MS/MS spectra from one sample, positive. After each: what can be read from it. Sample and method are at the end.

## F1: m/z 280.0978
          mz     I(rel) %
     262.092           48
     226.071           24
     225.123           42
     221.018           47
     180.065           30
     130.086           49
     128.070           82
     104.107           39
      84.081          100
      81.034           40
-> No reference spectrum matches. No confident formula. Low-mass fragments fit 104.107 C5H14NO+, 84.081 C5H10N+. Often a marker: 104.107 (choline), 84.081 (lysine or pipecolate immonium); isomers are possible. It comes off at 0.3 min.

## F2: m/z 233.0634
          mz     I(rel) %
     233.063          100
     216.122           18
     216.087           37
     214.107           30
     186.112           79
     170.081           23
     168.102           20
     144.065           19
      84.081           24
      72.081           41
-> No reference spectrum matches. No confident formula. It comes off at 0.3 min.

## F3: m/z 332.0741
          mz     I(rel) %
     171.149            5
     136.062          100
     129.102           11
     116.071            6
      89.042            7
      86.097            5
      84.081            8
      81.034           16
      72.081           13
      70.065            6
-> [M+H]+ of C10H14N5O6P; probably Deoxyadenosine monophosphate, Nc1ncnc2c1ncn2C1CC(O)C(COP(=O)(O)O)O1 or a near isomer. Class: Purine nucleotides. Confidence 0.72. It comes off at 0.4 min.
Possible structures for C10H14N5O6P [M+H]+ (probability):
37% Deoxyadenosine monophosphate, Nc1ncnc2c1ncn2C1CC(O)C(COP(=O)(O)O)O1
9% Nc1ncnc2c1ncn2C1CC(OP(=O)(O)O)C(CO)O1
4% oxetanocin A 4-(dihydrogen phosphate), Nc1ncnc2c1ncn2C1OC(COP(=O)(O)O)C1CO
50% none of these
Assigned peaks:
129.102: C6H13N2O+
116.071: C5H10NO2+
86.097: C5H12N+
84.081: C5H10N+
81.034: C5H5O+
72.081: C4H10N+
70.065: C4H8N+

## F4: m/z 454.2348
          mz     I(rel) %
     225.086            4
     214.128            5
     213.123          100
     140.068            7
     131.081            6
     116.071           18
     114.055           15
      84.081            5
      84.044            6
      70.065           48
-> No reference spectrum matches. No confident formula. Low-mass fragments fit 116.071 C5H10NO2+, 114.055 C5H8NO2+, 84.081 C5H10N+, 84.044 C4H6NO+, 70.065 C4H8N+. Often a marker: 70.065 (proline immonium); isomers are possible. It comes off at 1.2 min.

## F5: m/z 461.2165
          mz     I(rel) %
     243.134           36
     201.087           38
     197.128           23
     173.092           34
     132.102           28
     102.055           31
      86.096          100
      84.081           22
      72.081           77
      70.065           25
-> Tentative composition C26H29N4O4+. This ion alone may not settle the call. Confidence 0.54. It comes off at 1.5 min.
Assigned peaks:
243.134: C11H19N2O4+
201.087: C8H13N2O4+
197.128: C10H17N2O2+
173.092: C7H13N2O3+
132.102: C6H14NO2+
102.055: C4H8NO2+
86.096: C5H12N+
84.081: C5H10N+
72.081: C4H10N+
70.065: C4H8N+

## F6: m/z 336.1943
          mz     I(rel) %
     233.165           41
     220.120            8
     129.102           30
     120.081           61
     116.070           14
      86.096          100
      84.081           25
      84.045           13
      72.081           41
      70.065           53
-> [M+H]+ of C17H25N3O4; a weak lead is Phe-Leu-Gly, CC(C)CC(NC(=O)C(N)Cc1ccccc1)C(=O)NCC(=O)O or something close to it. Confidence 0.52. It comes off at 1.8 min.
Assigned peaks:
233.165: C14H21N2O+
129.102: C6H13N2O+
120.081: C8H10N+
116.070: C5H10NO2+
86.096: C5H12N+
84.081: C5H10N+
84.045: C4H6NO+
72.081: C4H10N+
70.065: C4H8N+

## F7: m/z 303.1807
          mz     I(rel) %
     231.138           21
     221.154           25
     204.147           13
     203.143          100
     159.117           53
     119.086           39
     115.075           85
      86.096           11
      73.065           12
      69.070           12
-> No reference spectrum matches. Ranked ion formulas (unconfirmed): C16H23N4O2+ (96% of fragment height). Low-mass fragments fit 159.117 C12H15+, 119.086 C9H11+, 86.096 C5H12N+, 69.070 C5H9+. It comes off at 2.5 min.

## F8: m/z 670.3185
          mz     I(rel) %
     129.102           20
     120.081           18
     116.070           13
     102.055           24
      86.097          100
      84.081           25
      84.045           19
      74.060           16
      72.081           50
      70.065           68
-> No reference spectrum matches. No confident formula. Low-mass fragments fit 120.081 C8H10N+, 116.070 C5H10NO2+, 102.055 C4H8NO2+, 86.097 C5H12N+, 84.081 C5H10N+, 84.045 C4H6NO+, 74.060 C3H8NO+, 72.081 C4H10N+, 70.065 C4H8N+. Often a marker: 120.081 (phenylalanine immonium), 86.097 (leucine or isoleucine immonium), 84.081 (lysine or pipecolate immonium); isomers are possible. It comes off at 2.5 min.

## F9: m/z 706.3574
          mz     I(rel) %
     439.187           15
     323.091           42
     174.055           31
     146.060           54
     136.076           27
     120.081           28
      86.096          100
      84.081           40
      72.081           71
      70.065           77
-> Tentative composition C41H48N5O6+. Confidence 0.64. It comes off at 2.6 min.
Assigned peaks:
174.055: C10H8NO2+
146.060: C9H8NO+
136.076: C8H10NO+
120.081: C8H10N+
86.096: C5H12N+
84.081: C5H10N+
72.081: C4H10N+
70.065: C4H8N+

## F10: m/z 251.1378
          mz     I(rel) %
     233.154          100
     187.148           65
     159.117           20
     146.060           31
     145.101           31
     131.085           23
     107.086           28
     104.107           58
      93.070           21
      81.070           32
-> C13H19N2O3+; most likely C13H18N2O3 as [M+H]+. No structure assigned. Confidence 0.88. It comes off at 2.7 min.
Possible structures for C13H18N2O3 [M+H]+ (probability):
46% Heptabarb, CCC1(C2=CCCCCC2)C(=O)NC(=O)NC1=O
54% none of these
Assigned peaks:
159.117: C12H15+ (loss of CH4N2O3)
146.060: C9H8NO+
145.101: C11H13+
131.085: C10H11+
107.086: C8H11+
104.107: C5H14NO+
93.070: C7H9+
81.070: C6H9+

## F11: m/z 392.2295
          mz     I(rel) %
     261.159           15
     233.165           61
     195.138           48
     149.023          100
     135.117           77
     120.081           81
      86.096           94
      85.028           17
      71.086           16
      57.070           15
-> Composition C18H34NO8+; not identified further. A better scan would help confirm this. Confidence 0.92. It comes off at 2.8 min.
Assigned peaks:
195.138: C12H19O2+
149.023: C8H5O3+
135.117: C10H15+
85.028: C4H5O2+
71.086: C5H11+
57.070: C4H9+

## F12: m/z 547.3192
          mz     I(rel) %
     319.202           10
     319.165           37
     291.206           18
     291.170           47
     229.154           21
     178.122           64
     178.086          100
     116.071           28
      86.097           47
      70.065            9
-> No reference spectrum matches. Ranked ion formulas (unconfirmed): C30H47N2O5S+ (97% of fragment height). Low-mass fragments fit 116.071 C5H10NO2+, 86.097 C5H12N+, 70.065 C4H8N+. Often a marker: 86.097 (leucine or isoleucine immonium); isomers are possible. It comes off at 3.0 min.

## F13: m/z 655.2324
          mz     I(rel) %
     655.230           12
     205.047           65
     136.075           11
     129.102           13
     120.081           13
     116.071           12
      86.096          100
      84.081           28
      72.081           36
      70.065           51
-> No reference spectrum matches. No confident formula. Low-mass fragments fit 120.081 C8H10N+, 116.071 C5H10NO2+, 86.096 C5H12N+, 84.081 C5H10N+, 72.081 C4H10N+, 70.065 C4H8N+. Often a marker: 86.096 (leucine or isoleucine immonium), 84.081 (lysine or pipecolate immonium), 70.065 (proline immonium); isomers are possible. It comes off at 3.0 min.

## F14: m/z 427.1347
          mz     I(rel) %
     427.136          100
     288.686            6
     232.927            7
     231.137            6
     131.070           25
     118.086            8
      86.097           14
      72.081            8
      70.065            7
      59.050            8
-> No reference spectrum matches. Ranked ion formulas (unconfirmed): C18H23N2O10+ (81% of fragment height). Low-mass fragments fit 118.086 C5H12NO2+, 86.097 C5H12N+, 72.081 C4H10N+, 70.065 C4H8N+, 59.050 C3H7O+. Often a marker: 86.097 (leucine or isoleucine immonium), 70.065 (proline immonium); isomers are possible. It comes off at 3.2 min.

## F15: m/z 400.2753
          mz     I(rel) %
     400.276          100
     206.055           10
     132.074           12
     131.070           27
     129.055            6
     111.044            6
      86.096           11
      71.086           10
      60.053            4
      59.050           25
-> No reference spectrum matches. No confident formula. Low-mass fragments fit 86.096 C5H12N+, 71.086 C5H11+, 59.050 C3H7O+. Often a marker: 86.096 (leucine or isoleucine immonium); isomers are possible. It comes off at 3.4 min.

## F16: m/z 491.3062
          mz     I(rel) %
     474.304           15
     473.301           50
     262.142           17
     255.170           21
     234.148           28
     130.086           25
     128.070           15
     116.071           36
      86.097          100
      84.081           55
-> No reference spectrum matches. No confident formula. Low-mass fragments fit 116.071 C5H10NO2+, 86.097 C5H12N+, 84.081 C5H10N+. Often a marker: 86.097 (leucine or isoleucine immonium), 84.081 (lysine or pipecolate immonium); isomers are possible. It comes off at 3.9 min.

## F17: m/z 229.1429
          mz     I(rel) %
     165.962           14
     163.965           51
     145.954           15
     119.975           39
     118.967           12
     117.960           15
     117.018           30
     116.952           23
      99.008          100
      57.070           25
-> C12H21O4+; most likely C12H20O4 as [M+H]+. No structure assigned. It comes off at 5.1 min.

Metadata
Sample origin: Mus musculus
Mass spectrometer: Q Exactive
Material: feces
Strain: C57BL/6N
Method: C18 UHPLC, Q Exactive, positive mode
Study: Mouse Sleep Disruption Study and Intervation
